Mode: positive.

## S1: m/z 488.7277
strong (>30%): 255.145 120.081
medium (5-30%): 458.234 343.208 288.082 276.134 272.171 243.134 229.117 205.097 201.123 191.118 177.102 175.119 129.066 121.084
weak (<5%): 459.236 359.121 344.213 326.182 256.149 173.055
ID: Small ions: 129.066 C5H9N2O2+, 120.081 C8H10N+. Retention time: 3.0 min.

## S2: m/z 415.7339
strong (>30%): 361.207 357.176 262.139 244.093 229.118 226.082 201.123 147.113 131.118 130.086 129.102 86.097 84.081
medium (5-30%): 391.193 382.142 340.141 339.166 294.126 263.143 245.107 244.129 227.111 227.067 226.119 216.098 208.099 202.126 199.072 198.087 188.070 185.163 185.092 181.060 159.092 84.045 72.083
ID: Small ions: 159.092 C10H11N2+, 147.113 C6H15N2O2+, 131.118 C6H15N2O+, 84.081 C5H10N+, 84.045 C4H6NO+. Retention time: 3.2 min.

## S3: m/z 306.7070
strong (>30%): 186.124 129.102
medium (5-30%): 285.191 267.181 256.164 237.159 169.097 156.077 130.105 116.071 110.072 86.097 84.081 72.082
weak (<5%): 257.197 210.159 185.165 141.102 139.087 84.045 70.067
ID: Small ions: 84.081 C5H10N+. Retention time: 3.2 min.

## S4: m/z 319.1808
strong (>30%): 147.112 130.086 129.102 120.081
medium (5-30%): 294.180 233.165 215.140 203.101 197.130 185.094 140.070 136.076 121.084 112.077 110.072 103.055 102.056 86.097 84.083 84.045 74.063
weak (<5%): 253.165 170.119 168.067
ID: Small ions: 136.076 C8H10NO+, 120.081 C8H10N+, 110.072 C5H8N3+, 103.055 C8H7+. Retention time: 3.2 min.

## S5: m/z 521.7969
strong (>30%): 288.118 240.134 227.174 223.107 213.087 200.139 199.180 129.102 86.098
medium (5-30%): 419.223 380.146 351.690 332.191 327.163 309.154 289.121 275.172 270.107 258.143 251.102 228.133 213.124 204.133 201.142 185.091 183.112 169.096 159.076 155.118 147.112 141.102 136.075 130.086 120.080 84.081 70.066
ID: Small ions: 155.118 C8H15N2O+, 84.081 C5H10N+. Retention time: 3.3 min.

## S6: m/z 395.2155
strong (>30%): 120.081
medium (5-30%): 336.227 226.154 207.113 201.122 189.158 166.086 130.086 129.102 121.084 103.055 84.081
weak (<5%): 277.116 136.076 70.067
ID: Small ions: 120.081 C8H10N+, 103.055 C8H7+, 84.081 C5H10N+. Retention time: 3.3 min.

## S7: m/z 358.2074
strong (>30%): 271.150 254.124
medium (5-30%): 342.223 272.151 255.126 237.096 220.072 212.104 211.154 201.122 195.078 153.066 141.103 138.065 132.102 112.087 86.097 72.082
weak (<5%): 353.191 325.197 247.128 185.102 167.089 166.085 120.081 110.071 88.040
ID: Small ions: 141.103 C7H13N2O+, 112.087 C5H10N3+, 86.097 C5H12N+. Retention time: 3.3 min.

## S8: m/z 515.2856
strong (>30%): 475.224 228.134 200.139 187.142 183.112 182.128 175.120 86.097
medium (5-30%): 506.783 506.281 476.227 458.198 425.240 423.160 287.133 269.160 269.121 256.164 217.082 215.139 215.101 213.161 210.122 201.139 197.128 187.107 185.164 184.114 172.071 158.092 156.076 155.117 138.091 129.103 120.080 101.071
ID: Tentative composition C25H40N4NaO6+. This spectrum alone may not be enough to confirm it. Retention time: 3.4 min.
Peaks:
86.097 C5H12N+
101.071 C4H9N2O+
120.080 C8H10N+
138.091 C8H12NO+
155.117 C6H16N2NaO+
158.092 C6H12N3O2+
175.120 C6H15N4O2+
182.128 C7H17N3NaO+
183.112 C7H16N2NaO2+
185.164 C10H21N2O+
201.139 C13H17N2+
210.122 C8H17N3NaO2+
213.161 C11H21N2O2+
215.101 C7H16N2NaO4+
215.139 C10H19N2O3+
217.082 C8H13N2O5+
256.164 C10H23N3NaO3+
269.121 C20H15N+•
269.160 C10H22N4NaO3+
287.133 C9H20N4NaO5+
425.240 C20H33N4O6+

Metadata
Source given for the study: food metagenome
MS platform: maXis
Preparation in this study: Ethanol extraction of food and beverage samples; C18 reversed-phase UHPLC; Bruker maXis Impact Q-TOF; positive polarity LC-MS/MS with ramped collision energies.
Material: food and beverage
Method: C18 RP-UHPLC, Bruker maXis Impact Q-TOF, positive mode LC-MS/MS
Extract: ethanol
Study: Global Foodomics dataset 3500
